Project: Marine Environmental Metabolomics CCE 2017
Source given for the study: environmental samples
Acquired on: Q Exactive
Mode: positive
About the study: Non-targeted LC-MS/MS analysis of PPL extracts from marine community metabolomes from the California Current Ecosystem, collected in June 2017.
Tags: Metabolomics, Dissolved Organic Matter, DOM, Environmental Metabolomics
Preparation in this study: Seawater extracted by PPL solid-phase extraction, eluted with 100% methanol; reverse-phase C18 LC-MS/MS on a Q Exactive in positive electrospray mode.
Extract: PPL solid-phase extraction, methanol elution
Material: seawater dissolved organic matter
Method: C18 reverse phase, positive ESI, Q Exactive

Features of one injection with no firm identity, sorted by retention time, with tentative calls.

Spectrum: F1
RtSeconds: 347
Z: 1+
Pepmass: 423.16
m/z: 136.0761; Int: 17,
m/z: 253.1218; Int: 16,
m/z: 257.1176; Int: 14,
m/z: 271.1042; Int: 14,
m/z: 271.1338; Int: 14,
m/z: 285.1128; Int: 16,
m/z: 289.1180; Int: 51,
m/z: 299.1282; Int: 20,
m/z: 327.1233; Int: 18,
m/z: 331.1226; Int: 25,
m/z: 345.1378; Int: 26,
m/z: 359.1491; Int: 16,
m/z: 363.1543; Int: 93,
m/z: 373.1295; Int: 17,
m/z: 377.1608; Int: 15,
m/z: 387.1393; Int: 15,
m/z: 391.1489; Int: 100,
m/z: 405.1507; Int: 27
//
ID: Reads as calcium adduct ion (CaC16H33NO7S+). Estimated probability 0.58.

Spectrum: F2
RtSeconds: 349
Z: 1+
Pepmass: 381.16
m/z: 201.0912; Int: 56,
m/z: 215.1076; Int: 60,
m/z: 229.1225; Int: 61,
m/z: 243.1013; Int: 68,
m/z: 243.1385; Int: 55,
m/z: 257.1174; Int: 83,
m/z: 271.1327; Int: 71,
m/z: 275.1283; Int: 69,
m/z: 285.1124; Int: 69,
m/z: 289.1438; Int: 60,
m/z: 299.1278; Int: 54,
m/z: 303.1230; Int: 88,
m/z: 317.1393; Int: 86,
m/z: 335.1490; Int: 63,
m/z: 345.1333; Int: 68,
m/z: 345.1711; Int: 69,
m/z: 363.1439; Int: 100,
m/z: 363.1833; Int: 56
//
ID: Reads as calcium adduct ion (CaC15H32NO5Cl+). Estimated probability 0.51.

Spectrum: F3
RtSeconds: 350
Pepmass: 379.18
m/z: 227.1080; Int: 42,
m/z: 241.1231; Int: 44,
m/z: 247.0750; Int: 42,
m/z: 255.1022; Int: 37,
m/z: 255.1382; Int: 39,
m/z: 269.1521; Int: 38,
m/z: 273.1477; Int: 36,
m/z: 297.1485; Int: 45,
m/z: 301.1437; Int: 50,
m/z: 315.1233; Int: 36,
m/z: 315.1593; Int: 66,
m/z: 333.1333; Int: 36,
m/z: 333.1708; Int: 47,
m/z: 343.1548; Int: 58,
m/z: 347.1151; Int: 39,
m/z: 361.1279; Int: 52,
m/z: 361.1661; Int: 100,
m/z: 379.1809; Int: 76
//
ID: Reads as calcium adduct ion (CaC16H34NO4Cl+). Estimated probability 0.53.

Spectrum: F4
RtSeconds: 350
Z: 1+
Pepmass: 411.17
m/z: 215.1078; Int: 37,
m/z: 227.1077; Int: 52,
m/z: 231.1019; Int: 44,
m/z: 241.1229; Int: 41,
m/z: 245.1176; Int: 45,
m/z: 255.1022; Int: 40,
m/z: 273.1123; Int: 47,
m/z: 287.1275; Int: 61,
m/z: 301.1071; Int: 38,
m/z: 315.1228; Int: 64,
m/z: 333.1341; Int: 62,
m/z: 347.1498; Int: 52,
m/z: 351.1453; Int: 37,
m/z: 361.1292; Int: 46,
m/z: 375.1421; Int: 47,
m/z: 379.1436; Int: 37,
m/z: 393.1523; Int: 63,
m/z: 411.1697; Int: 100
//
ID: Reads as calcium adduct ion (CaC16H34NO6Cl+). Estimated probability 0.74.

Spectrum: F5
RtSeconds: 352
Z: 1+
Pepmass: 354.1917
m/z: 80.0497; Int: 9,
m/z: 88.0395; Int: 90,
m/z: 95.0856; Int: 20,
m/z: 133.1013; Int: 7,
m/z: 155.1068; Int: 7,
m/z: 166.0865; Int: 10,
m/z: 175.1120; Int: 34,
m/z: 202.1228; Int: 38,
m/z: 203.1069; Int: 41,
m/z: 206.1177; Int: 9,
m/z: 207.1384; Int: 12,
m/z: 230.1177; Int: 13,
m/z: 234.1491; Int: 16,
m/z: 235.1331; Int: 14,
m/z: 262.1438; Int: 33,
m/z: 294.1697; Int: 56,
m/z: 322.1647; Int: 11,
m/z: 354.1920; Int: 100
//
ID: Small ions: 155.1068 C9H15O2+, 133.1013 C10H13+, 95.0856 C7H11+, 88.0395 C3H6NO2+, 80.0497 C5H6N+. No confident formula. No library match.

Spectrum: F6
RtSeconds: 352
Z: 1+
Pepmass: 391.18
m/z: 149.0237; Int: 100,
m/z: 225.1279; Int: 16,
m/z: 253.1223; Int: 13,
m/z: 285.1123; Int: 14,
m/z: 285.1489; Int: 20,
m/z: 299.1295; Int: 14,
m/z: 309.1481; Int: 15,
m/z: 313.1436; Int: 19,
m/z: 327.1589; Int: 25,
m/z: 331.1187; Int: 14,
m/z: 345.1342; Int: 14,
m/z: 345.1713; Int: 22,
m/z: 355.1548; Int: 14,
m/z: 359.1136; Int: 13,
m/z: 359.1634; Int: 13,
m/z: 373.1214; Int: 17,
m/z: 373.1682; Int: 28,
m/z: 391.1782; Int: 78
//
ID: No confident formula. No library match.

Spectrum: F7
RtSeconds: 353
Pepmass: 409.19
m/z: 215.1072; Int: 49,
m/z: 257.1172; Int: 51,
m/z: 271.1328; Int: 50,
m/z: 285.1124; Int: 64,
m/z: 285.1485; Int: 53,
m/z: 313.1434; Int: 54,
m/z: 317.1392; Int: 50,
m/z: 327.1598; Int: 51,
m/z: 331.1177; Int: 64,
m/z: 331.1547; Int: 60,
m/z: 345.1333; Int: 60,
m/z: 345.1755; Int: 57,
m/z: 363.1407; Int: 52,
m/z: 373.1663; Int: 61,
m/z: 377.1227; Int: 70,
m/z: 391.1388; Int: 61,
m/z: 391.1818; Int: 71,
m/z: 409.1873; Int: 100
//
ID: Reads as calcium adduct ion (CaC17H36NO5Cl+). Estimated probability 0.70.

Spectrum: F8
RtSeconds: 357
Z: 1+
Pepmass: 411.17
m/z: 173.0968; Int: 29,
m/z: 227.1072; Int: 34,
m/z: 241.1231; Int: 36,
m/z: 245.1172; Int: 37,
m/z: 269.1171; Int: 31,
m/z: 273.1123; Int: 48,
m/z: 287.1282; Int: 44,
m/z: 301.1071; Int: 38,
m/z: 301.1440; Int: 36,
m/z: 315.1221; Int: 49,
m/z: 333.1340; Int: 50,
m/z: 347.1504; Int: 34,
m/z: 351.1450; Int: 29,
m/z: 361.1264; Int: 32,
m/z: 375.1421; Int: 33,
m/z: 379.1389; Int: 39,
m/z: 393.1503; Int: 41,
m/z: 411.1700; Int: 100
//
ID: Reads as calcium adduct ion (CaC16H34NO6Cl+). Estimated probability 0.74.

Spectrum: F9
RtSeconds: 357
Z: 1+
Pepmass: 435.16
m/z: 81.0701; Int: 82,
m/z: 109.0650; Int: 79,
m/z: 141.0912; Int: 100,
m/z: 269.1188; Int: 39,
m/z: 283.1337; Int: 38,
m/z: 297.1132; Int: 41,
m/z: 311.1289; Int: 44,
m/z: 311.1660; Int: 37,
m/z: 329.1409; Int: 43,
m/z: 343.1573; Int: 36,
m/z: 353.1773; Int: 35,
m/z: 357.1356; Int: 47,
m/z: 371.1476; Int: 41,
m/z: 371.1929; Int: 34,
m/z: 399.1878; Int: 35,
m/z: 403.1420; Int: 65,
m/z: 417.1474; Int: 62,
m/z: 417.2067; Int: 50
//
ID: Small ions: 141.0912 C8H13O2+, 109.0650 C7H9O+, 81.0701 C6H9+. No confident formula. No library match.

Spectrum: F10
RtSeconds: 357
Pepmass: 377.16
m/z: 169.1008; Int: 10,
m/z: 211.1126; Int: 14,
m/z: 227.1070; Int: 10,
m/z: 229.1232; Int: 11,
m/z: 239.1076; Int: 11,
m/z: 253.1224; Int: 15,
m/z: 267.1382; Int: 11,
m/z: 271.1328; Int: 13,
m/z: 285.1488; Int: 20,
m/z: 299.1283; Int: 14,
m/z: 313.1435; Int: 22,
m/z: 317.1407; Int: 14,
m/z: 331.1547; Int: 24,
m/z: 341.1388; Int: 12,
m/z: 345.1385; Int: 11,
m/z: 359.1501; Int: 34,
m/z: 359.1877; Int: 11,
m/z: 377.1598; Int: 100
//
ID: Small ions: 169.1008 C13H13+. No confident formula. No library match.

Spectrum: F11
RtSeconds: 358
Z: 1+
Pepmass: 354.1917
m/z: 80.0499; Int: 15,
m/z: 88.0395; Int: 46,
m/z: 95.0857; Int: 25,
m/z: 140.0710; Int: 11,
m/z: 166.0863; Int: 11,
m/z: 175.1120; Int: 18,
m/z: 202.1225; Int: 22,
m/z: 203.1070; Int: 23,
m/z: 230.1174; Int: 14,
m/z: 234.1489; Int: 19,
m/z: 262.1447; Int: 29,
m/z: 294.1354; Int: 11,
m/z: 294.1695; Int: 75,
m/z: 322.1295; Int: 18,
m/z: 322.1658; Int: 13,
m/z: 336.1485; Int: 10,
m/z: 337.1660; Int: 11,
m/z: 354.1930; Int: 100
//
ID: Small ions: 140.0710 C7H10NO2+, 95.0857 C7H11+, 88.0395 C3H6NO2+, 80.0499 C5H6N+. No confident formula. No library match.

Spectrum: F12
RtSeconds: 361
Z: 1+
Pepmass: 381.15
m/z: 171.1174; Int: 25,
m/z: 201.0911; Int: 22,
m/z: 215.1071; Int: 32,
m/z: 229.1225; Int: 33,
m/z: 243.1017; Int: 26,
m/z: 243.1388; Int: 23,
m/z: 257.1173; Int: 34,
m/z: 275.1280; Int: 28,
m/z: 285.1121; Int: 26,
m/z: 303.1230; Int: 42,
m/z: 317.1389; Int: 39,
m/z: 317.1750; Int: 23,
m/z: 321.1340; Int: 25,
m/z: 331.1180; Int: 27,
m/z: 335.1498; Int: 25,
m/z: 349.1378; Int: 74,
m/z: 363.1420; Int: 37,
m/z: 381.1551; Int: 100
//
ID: Small ions: 171.1174 C13H15+. No confident formula. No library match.

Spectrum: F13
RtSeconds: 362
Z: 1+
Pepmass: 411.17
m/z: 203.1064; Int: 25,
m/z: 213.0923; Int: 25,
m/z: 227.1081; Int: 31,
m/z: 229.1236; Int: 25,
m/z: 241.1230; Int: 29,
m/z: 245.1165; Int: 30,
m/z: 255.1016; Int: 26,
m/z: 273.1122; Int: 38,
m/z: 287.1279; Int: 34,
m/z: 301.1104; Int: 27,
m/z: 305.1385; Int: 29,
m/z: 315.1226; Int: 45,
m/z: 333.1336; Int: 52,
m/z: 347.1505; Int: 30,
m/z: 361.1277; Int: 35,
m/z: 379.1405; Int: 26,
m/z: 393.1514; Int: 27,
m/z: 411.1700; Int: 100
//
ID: Reads as calcium adduct ion (CaC16H34NO6Cl+). Estimated probability 0.74.

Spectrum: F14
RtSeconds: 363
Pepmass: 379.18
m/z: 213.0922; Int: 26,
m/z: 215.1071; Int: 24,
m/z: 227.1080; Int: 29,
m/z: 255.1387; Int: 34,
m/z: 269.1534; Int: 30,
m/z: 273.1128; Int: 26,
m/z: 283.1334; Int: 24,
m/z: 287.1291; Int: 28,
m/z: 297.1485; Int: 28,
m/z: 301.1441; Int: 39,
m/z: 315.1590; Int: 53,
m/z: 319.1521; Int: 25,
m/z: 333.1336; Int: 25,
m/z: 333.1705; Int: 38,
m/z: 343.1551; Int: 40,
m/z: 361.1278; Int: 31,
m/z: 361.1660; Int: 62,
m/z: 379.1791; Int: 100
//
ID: Reads as calcium adduct ion (CaC16H34NO4Cl+). Estimated probability 0.53.

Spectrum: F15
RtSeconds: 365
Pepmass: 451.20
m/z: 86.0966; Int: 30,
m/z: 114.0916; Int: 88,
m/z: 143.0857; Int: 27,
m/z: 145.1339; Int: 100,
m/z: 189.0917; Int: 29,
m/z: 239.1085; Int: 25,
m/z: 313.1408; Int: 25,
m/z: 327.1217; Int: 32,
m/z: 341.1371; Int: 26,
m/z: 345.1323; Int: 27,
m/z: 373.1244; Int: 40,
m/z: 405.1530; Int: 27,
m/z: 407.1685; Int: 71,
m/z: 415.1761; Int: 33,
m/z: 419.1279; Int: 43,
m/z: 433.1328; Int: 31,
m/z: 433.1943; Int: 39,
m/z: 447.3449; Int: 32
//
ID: Small ions: 145.1339 C7H17N2O+, 143.0857 C11H11+, 114.0916 C6H12NO+, 86.0966 C5H12N+. Commonly read as 86.0966 (leucine or isoleucine immonium), though other structures fit. No confident formula. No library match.

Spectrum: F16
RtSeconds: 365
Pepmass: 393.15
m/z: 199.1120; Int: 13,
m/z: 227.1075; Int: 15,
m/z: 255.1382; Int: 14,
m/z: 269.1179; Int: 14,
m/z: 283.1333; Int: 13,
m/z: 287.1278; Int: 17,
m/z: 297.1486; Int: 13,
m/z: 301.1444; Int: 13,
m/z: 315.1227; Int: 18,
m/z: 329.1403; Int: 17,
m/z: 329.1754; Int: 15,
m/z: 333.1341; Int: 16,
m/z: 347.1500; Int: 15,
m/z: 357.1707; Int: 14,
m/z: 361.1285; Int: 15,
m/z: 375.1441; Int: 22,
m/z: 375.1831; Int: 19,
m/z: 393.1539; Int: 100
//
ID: Reads as calcium adduct ion (CaC15H31NO6S+). Estimated probability 0.69.

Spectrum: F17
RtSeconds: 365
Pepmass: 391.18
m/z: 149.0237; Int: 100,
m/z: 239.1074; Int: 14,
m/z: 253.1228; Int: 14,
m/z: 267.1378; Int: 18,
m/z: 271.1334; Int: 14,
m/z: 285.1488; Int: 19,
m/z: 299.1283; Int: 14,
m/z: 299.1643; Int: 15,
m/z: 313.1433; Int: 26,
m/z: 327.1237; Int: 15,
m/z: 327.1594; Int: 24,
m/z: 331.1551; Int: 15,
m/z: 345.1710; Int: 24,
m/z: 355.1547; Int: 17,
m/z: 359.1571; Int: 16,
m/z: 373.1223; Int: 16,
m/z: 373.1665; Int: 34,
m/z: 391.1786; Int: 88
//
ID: No confident formula. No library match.

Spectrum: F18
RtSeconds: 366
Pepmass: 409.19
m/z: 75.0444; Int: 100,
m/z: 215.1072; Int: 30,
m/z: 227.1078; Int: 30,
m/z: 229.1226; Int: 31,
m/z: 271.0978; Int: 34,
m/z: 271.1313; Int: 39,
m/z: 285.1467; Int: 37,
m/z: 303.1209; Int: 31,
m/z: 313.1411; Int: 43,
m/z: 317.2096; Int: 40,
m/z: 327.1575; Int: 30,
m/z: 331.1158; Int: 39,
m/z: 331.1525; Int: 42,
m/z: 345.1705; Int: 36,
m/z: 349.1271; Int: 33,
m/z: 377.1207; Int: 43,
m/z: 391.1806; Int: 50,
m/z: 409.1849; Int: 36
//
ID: Reads as calcium adduct ion (CaC17H36NO5Cl+). A better scan would help confirm this. Estimated probability 0.79.

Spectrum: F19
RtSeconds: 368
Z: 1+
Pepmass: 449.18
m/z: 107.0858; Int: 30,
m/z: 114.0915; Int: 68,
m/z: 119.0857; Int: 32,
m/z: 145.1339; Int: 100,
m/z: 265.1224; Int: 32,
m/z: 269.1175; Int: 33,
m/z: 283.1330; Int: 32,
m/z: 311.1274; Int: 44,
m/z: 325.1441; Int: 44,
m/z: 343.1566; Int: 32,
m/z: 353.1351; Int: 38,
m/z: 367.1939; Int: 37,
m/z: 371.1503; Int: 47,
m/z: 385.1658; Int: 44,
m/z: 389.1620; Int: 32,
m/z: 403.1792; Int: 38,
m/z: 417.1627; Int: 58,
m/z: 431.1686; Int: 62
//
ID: Small ions: 145.1339 C7H17N2O+, 119.0857 C9H11+, 114.0915 C6H12NO+, 107.0858 C8H11+. No confident formula. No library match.

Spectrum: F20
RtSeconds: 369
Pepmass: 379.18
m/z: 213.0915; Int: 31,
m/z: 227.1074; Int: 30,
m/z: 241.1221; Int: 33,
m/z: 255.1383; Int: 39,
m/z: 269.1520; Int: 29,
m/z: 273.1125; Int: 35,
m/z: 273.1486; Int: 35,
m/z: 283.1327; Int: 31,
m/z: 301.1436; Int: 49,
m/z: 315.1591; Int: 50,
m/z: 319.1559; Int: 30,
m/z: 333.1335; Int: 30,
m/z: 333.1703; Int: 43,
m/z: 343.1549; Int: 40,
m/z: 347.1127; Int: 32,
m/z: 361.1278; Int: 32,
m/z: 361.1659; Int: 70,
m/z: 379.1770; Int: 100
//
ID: Reads as calcium adduct ion (CaC16H34NO4Cl+). Estimated probability 0.53.

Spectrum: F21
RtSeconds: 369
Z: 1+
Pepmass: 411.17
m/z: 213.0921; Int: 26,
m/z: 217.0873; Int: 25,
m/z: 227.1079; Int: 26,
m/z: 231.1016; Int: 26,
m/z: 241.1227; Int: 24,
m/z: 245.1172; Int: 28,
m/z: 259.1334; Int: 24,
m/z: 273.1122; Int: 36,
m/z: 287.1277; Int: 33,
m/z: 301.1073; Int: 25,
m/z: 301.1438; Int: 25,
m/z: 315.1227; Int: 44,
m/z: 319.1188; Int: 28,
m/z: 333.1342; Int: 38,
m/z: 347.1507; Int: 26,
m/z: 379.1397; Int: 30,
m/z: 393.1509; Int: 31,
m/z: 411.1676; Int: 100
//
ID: Reads as calcium adduct ion (CaC16H34NO6Cl+). Estimated probability 0.74.

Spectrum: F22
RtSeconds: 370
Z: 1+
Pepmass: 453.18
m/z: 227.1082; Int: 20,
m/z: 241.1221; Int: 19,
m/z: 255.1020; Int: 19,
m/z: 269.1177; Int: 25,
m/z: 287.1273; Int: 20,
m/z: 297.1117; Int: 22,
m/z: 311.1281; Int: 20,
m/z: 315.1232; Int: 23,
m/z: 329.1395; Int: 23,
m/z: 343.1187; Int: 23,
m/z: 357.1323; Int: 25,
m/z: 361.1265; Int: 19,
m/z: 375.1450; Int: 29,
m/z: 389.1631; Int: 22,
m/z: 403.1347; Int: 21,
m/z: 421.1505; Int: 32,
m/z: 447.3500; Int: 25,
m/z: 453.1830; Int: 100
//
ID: Reads as metal adduct ion. Estimated probability 0.58.

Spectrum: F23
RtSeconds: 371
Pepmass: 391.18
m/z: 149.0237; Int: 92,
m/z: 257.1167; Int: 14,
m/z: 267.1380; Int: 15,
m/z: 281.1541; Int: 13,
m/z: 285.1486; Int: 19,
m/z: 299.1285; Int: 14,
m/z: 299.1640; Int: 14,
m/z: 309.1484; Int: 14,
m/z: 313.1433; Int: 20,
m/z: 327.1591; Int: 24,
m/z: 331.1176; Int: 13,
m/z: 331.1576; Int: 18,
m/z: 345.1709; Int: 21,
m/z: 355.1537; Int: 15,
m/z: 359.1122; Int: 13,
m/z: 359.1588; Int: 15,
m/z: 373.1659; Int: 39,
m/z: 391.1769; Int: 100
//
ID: No confident formula. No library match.

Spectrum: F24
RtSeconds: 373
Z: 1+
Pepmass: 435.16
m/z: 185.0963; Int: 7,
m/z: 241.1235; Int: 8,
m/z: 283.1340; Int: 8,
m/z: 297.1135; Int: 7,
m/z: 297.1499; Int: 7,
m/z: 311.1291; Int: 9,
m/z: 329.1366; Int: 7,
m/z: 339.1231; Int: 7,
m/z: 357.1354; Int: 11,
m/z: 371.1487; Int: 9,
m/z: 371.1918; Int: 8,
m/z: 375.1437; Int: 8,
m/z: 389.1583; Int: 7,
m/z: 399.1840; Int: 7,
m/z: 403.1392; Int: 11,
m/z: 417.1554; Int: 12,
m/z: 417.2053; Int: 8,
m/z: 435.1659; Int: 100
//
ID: Reads as metal adduct ion. Estimated probability 0.55.

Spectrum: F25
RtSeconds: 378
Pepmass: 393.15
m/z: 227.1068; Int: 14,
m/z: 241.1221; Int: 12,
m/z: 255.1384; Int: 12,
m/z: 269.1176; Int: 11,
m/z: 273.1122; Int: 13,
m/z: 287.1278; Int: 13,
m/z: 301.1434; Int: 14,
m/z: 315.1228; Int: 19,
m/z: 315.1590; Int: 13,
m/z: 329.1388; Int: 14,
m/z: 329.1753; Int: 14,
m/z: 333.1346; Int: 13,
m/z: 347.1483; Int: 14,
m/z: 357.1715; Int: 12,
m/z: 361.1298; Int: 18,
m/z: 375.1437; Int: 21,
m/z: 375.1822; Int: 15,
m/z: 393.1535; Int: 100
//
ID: Reads as calcium adduct ion (CaC15H31NO6S+). Estimated probability 0.69.
